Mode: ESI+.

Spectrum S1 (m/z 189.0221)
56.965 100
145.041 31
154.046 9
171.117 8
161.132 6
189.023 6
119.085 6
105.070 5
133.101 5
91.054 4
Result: No confident match or formula. Eluted at 3.6 min.

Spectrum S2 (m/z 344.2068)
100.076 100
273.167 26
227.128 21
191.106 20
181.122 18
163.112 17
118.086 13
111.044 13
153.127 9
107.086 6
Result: Ion C17H30NO6+, likely [M+H]+ of C17H29NO6; structure open. Eluted at 3.4 min.
Assigned peaks: 100.076 = C5H10NO+; 107.086 = C8H11+; 111.044 = C6H7O2+; 118.086 = C5H12NO2+; 153.127 = C10H17O+; 163.112 = C11H15O+; 181.122 = C11H17O2+; 227.128 = C12H19O4+

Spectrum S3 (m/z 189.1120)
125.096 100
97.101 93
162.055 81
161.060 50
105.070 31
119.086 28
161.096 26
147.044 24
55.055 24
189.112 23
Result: Ion C9H17O4+, likely [M+H]+ of C9H16O4; structure open. Eluted at 3.2 min.

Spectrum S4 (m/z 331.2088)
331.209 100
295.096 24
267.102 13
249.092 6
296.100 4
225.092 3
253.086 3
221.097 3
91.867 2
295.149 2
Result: Composition C15H32NaO6+; not identified further. Another ion of the same compound would help confirm this. Eluted at 3.4 min.

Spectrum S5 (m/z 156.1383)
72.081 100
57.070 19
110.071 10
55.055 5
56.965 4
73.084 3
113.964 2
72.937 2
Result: Ion C9H18NO+, likely [M+H]+ of C9H17NO; structure open. Eluted at 3.3 min.
Assigned peaks: 55.055 = C4H7+; 57.070 = C4H9+; 72.081 = C4H10N+

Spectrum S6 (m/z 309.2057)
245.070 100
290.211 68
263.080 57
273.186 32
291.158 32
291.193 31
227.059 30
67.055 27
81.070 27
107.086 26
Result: Mass differences fit 2 H2O to 273.186. Fragments with one fitting formula: 107.086 C8H11+, 81.070 C6H9+, 67.055 C5H7+. Eluted at 3.2 min.

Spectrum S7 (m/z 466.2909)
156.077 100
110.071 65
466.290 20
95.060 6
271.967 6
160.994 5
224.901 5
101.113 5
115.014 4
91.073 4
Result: Best ion formula, uncertain: C24H40N3O6+. Eluted at 3.3 min.
Assigned peaks: 95.060 = C5H7N2+; 110.071 = C5H8N3+; 115.014 = C3H3N2O3+; 156.077 = C6H10N3O2+; 466.290 = C24H40N3O6+ precursor

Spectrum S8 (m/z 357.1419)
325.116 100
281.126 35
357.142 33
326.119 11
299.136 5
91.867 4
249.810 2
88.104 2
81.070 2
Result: Ion C17H22N2NaO5+, likely [M+Na]+ of C17H22N2O5; structure open. Likely class: Carboxylic acids and derivatives. Eluted at 3.6 min.
Assigned peaks: 281.126 = C15H18N2NaO2+; 299.136 = C15H20N2NaO3+; 325.116 = C16H18N2NaO4+; 357.142 = C17H22N2NaO5+ precursor

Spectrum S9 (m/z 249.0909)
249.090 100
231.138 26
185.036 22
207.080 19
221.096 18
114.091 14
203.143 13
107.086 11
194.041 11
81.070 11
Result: Composition C17H13O2+; not identified further. A better scan would help confirm this. Eluted at 3.4 min.

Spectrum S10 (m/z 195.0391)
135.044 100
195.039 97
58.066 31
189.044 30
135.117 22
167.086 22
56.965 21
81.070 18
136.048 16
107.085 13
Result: Unknown. Eluted at 3.6 min.

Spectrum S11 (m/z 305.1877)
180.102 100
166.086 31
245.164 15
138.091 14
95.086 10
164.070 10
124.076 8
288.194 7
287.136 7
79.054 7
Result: Fragments with one fitting formula: 138.091 C8H12NO+, 124.076 C7H10NO+, 95.086 C7H11+, 79.054 C6H7+. Eluted at 3.3 min.

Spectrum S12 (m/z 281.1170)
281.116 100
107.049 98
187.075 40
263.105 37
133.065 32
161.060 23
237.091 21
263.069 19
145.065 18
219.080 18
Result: Composition C18H17O3+; not identified further. Eluted at 3.2 min.
Chance of each structure: Enterolactone, O=C1OCC(Cc2cccc(O)c2)C1Cc1cccc(O)c1 as [M+H-H2O]+, p=24%; O=CC(=Cc1ccc(O)cc1)CC=Cc1ccc(O)cc1 as [M+H]+, p=9%; something else, p=67%
Assigned peaks: 107.049 = C7H7O+; 133.065 = C9H9O+; 145.065 = C10H9O+; 161.060 = C10H9O2+; 187.075 = C12H11O2+; 219.080 = C16H11O+; 237.091 = C16H13O2+; 281.116 = C18H17O3+ precursor

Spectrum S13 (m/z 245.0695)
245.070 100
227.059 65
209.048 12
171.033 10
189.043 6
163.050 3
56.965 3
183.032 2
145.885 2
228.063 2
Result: Reads as metal adduct ion. Eluted at 3.2 min.

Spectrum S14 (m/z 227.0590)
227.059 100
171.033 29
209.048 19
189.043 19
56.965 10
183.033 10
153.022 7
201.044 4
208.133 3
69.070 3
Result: Reads as metal adduct ion. Eluted at 3.3 min.

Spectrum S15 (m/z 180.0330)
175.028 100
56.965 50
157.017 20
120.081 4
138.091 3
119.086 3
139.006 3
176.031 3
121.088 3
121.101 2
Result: Reads as calcium adduct ion (CaC7H10NO2+). Eluted at 3.2 min.

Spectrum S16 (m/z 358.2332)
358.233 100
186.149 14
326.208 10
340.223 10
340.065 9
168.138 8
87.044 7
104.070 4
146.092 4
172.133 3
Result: Best ion formula, uncertain: C17H32N3O5+. A better scan would help confirm this. Eluted at 3.4 min.
Assigned peaks: 87.044 = C4H7O2+; 104.070 = C4H10NO2+; 146.092 = C5H12N3O2+; 168.138 = C10H18NO+; 172.133 = C9H18NO2+; 186.149 = C10H20NO2+; 326.208 = C16H28N3O4+; 340.223 = C17H30N3O4+; 358.233 = C17H32N3O5+ precursor

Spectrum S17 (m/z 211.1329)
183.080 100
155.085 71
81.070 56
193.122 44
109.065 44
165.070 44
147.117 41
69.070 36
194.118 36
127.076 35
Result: Composition C12H19O3+; not identified further. Eluted at 3.3 min.
Assigned peaks: 69.070 = C5H9+; 81.070 = C6H9+; 109.065 = C7H9O+; 127.076 = C7H11O2+; 147.117 = C11H15+; 193.122 = C12H17O2+

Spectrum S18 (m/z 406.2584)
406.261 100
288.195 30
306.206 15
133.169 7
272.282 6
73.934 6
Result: Best ion formula, uncertain: C23H36NO5+. Eluted at 3.4 min.
Assigned peaks: 288.195 = C18H26NO2+; 306.206 = C18H28NO3+; 406.261 = C23H36NO5+ precursor

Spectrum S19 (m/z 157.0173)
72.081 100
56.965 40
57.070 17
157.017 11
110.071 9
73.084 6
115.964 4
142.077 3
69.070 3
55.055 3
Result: Reads as inorganic or metal-containing ion. A better scan would help confirm this. Eluted at 3.3 min.

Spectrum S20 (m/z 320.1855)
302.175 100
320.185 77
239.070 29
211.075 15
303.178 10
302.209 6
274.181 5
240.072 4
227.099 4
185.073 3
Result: Ion C18H26NO4+, likely [M+H]+ of C18H25NO4; structure open. Eluted at 3.3 min.
Assigned peaks: 302.175 = C18H24NO3+; 320.185 = C18H26NO4+ precursor

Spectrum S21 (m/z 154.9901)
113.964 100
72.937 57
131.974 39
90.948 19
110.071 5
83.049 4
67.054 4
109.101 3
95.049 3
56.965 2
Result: Reads as inorganic or metal-containing ion. Eluted at 3.6 min.

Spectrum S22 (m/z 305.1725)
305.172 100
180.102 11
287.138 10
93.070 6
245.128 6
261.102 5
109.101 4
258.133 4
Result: Best ion formula, uncertain: C16H26NaO4+. Another ion of the same compound would help confirm this. Eluted at 3.5 min.

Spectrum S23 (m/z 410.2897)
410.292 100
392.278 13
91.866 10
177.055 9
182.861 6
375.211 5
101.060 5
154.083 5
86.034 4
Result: Best ion formula, uncertain: C23H40NO5+. Eluted at 3.5 min.

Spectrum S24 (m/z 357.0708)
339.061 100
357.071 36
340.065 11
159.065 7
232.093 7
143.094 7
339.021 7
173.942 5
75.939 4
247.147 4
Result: Ranked ion formulas (unconfirmed): C17H13N2O7+ (51% of fragment height). Mass differences fit H2O to 339.061. Fragments with one fitting formula: 159.065 C7H11O4+. Eluted at 3.4 min.

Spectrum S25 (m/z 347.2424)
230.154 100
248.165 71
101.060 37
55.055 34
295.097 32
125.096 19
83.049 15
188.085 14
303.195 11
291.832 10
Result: Best ion formula, uncertain: C18H35O6+. A better scan would help confirm this. Some main peaks are unassigned, so the spectrum may be mixed. Eluted at 3.6 min.

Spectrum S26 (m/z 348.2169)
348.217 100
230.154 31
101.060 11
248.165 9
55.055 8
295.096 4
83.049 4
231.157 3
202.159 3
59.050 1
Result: Best ion formula, uncertain: C20H30NO4+. Eluted at 3.5 min.
Chance of each structure for C20H30NO4 [M]+: O=C(O)CCCCCCCC=Cc1cccc[n+]1CCCCC(=O)O (in silico), p=13%; O=C(O)CCCCCCCC=Cc1ccc[n+](CCCCC(=O)O)c1 (in silico), p=4%; something else, p=83%
Assigned peaks: 55.055 = C4H7+; 59.050 = C3H7O+; 83.049 = C5H7O+; 101.060 = C5H9O2+; 202.159 = C14H20N+; 230.154 = C15H20NO+; 248.165 = C15H22NO2+; 348.217 = C20H30NO4+ precursor

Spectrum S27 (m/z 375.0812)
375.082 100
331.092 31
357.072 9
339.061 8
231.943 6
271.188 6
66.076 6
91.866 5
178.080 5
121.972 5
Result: Ranked ion formulas (unconfirmed): C17H15N2O8+ (49% of fragment height). Mass differences fit H2O to 357.072, 2 H2O to 339.061, CO2 to 331.092. Eluted at 3.4 min.

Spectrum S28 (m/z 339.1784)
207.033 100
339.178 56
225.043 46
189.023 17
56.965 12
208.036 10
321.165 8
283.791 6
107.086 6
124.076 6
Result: Reads as siloxane background ion. Eluted at 3.6 min.

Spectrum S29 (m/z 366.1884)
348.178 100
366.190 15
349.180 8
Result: Best ion formula, uncertain: C17H29NNaO6+. Another ion of the same compound would help confirm this. Eluted at 3.4 min.
Assigned peaks: 348.178 = C17H27NNaO5+; 366.190 = C17H29NNaO6+ precursor

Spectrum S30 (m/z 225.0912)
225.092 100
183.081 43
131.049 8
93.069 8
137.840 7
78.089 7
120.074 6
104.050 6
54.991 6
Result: Best ion formula, uncertain: C15H13O2+. Eluted at 3.3 min.
Chance of each structure for C15H12O2 [M+H]+: (2-methylacenaphthylen-1-yl) acetate, CC(=O)OC1=C(C)c2cccc3cccc1c23, p=11%; (2-phenylcyclohepta-1,3-dien-6-yn-1-yl) acetate, CC(=O)OC1=C(c2ccccc2)C=CCC#C1, p=4%; something else, p=85%
Assigned peaks: 93.069 = C7H9+; 131.049 = C9H7O+; 183.081 = C13H11O+; 225.092 = C15H13O2+ precursor

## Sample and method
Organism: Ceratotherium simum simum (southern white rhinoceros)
Mass spectrometer: Q Exactive
Preparation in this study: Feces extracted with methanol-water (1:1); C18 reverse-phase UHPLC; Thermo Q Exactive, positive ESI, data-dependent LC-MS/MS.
Health: healthy
Material: feces
Latitude and longitude as deposited: 32.88 N, 117.23 W
Method: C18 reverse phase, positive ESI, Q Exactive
Extract: methanol-water (1:1)
Sex: female
Setting: zoo
Data set: SD Zoo - Rhino fecal samples 2019
Accession: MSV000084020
